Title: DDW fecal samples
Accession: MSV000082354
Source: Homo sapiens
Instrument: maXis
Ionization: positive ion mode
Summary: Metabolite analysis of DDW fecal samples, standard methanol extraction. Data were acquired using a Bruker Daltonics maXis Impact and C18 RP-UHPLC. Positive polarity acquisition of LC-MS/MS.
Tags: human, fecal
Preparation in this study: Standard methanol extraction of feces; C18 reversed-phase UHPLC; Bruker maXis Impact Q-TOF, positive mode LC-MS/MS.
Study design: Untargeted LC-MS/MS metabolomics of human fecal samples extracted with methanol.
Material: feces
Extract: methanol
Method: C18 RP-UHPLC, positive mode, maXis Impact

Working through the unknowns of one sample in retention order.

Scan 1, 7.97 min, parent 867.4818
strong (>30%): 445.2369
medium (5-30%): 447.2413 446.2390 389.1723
Best ion formula, uncertain: C40H78NaO14P2+. Confidence 0.73.

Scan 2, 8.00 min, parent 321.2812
strong (>30%): 321.2816 [precursor] 131.0860 [C10H11+] 119.0866 [C9H11+] 109.1020 [C8H13+] 107.0862 [C8H11+] 105.0711 [C8H9+] 95.0862 [C7H11+] 91.0560 81.0712 79.0553 [C6H7+]
Best ion formula, uncertain: C21H37O2+. This scan alone may not settle the call. Confidence 0.89.

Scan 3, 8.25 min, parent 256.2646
strong (>30%): 256.2643 [precursor]
medium (5-30%): 102.0916 [C5H12NO+]
weak (<5%): 144.1403 116.1074 [C6H14NO+] 95.0849 [C7H11+] 88.0782 74.0609 [C3H8NO+]
Tentatively Palmitamide, CCCCCCCCCCCCCCCC(N)=O or a related isomer (C16H33NO, [M+H]+). Class: Fatty Acyls. Confidence 0.65.
Candidates for C16H33NO [M+H]+, with the chance of each: Palmitamide, CCCCCCCCCCCCCCCC(N)=O (0.48); N-methylpentadecanamide, CCCCCCCCCCCCCCC(=O)NC (0.05); something else (0.47)

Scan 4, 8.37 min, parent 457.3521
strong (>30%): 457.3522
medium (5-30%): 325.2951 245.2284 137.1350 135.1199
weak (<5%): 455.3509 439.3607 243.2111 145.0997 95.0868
By mass alone: 95.0868 C7H11+.

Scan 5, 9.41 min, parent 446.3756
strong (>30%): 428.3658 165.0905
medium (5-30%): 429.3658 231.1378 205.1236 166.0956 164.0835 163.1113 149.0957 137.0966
Precursor loses H2O to 428.3658. Ranked ion formulas (unconfirmed): C27H48N3O2+, score 0.79; C25H53NO3P+, score 0.19. The first would be C27H47N3O2 as [M+H]+. If C27H48N3O2+: peaks explained: 428.3658 C27H46N3O+, 231.1378 C15H19O2+, 205.1236 C13H17O2+, 165.0905 C10H13O2+, 163.1113 C11H15O+, 149.0957 C10H13O+, 137.0966 C9H13O+.

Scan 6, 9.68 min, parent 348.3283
strong (>30%): 348.3267 [precursor]
medium (5-30%): 95.0860 [C7H11+] 69.0714
Best ion formula, uncertain: C23H42NO+. This scan alone may not settle the call. Confidence 0.59.

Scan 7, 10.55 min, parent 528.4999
strong (>30%): 511.4910 510.4893 [C32H64NO3+ (H2O lost)] 256.2646 [C16H34NO+] 238.2530 [C16H32N+]
medium (5-30%): 493.4845 492.4773 [C32H62NO2+ (2 H2O lost)] 272.2562 257.2676 239.2528 226.2544 [C15H32N+]
Tentatively the lipid Cer 32:0;O3 (C32H65NO4, [M+H]+). Confidence 0.54.

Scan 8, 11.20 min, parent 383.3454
strong (>30%): 383.3428 [precursor]
medium (5-30%): 187.1226 [C12H15N2+]
weak (<5%): 145.1013 [C11H13+]
Best ion formula, uncertain: C26H43N2+. This scan alone may not settle the call. Confidence 0.68.
